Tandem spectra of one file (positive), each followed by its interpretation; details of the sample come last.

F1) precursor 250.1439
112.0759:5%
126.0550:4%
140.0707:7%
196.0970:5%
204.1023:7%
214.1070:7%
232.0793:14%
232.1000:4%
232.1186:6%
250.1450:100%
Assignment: Tentative composition C14H20NO3+. Estimated probability 0.57. It comes off at 54 s.
Peak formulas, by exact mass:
- m/z 112.0759 C6H10NO+
- m/z 126.0550 C6H8NO2+
- m/z 140.0707 C7H10NO2+
- m/z 196.0970 C10H14NO3+ (C4H6 lost)
- m/z 204.1023 C12H14NO2+ (C2H6O lost)
- m/z 250.1450 C14H20NO3+ precursor

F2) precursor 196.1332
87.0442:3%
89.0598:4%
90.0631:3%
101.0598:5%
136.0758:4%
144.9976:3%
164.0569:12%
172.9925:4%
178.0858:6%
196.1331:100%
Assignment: Tentative composition C11H18NO2+. It comes off at 56 s.

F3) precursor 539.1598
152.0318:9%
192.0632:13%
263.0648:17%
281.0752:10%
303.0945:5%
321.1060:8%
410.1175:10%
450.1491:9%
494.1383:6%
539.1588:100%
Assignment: Tentative composition C20H28N4NaO12+. Estimated probability 0.66. It comes off at 57 s.
Peak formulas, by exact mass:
- m/z 152.0318 C5H7NNaO3+
- m/z 192.0632 C8H11NNaO3+
- m/z 263.0648 C10H12N2NaO5+
- m/z 281.0752 C10H14N2NaO6+
- m/z 321.1060 C13H18N2NaO6+
- m/z 410.1175 C15H21N3NaO9+
- m/z 450.1491 C18H25N3NaO9+ (C2H3NO3 lost)
- m/z 494.1383 C19H25N3NaO11+ (CH3NO lost)
- m/z 539.1588 C20H28N4NaO12+ precursor

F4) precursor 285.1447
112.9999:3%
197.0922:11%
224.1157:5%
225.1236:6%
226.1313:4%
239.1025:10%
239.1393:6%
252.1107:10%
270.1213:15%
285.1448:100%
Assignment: [M+H]+ of C13H20N2O5, probably Palythene, CC=CNC1=C(OC)C(=NCC(=O)O)CC(O)(CO)C1. Likely class: Carboxylic acids and derivatives. Estimated probability 0.74. It comes off at 55 s.
Peak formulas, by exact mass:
- m/z 197.0922 C9H13N2O3+ (C4H8O2 lost)
- m/z 224.1157 C11H16N2O3+•
- m/z 225.1236 C11H17N2O3+ (*N=C1CC(O)(CO)CC(NC=CC)=C1OC)
- m/z 226.1313 C11H18N2O3+•
- m/z 239.1025 C11H15N2O4+ (C2H6O lost)
- m/z 239.1393 C12H19N2O3+ (CH2O2 lost)
- m/z 252.1107 C12H16N2O4+•
- m/z 270.1213 C12H18N2O5+•
- m/z 285.1448 C13H21N2O5+ precursor
Structure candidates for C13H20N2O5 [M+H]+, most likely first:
- 0.74 Palythene, CC=CNC1=C(OC)C(=NCC(=O)O)CC(O)(CO)C1
- 0.26 other

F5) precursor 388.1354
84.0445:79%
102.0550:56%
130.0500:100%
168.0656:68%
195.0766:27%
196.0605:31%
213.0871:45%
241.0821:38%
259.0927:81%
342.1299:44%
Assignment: Likely formula C15H21N3O9 ([M+H]+, ion C15H22N3O9+). Likely class: Carboxylic acids and derivatives. Estimated probability 0.77. It comes off at 55 s.
Peak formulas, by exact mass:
- m/z 84.0445 C4H6NO+
- m/z 102.0550 C4H8NO2+
- m/z 130.0500 C5H8NO3+
- m/z 168.0656 C8H10NO3+
- m/z 195.0766 C9H11N2O3+
- m/z 196.0605 C9H10NO4+
- m/z 213.0871 C9H13N2O4+
- m/z 241.0821 C10H13N2O5+
- m/z 259.0927 C10H15N2O6+
- m/z 342.1299 C14H20N3O7+ (CH2O2 lost)

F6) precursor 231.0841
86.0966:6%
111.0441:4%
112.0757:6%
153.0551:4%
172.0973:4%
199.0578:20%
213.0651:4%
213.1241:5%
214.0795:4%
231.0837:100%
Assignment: Mass differences fit CH4O to 199.0578. Small ions: 112.0757 C6H10NO+. It comes off at 56 s.

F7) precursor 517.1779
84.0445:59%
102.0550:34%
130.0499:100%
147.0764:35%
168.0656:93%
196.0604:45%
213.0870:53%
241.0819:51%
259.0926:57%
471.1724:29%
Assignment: Tentative composition C20H29N4O12+. Likely class: Carboxylic acids and derivatives. Estimated probability 0.80. It comes off at 57 s.
Peak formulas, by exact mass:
- m/z 84.0445 C4H6NO+
- m/z 102.0550 C4H8NO2+
- m/z 130.0499 C5H8NO3+
- m/z 147.0764 C5H11N2O3+
- m/z 168.0656 C8H10NO3+
- m/z 196.0604 C9H10NO4+
- m/z 213.0870 C9H13N2O4+
- m/z 241.0819 C10H13N2O5+
- m/z 259.0926 C10H15N2O6+
- m/z 471.1724 C19H27N4O10+ (CH2O2 lost)

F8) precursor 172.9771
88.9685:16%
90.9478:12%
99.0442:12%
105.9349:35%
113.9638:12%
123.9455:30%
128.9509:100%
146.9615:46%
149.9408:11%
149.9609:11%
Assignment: Reads as inorganic or metal-containing ion. Estimated probability 0.80. It comes off at 53 s.

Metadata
Source given for the study: environmental samples
Instrument: Q Exactive
Study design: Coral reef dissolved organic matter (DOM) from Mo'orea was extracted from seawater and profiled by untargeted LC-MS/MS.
Method: Q Exactive LC-MS/MS, PPL extract
Material: seawater DOM (PPL extract)
Setting: coral reef, Mo'orea
Data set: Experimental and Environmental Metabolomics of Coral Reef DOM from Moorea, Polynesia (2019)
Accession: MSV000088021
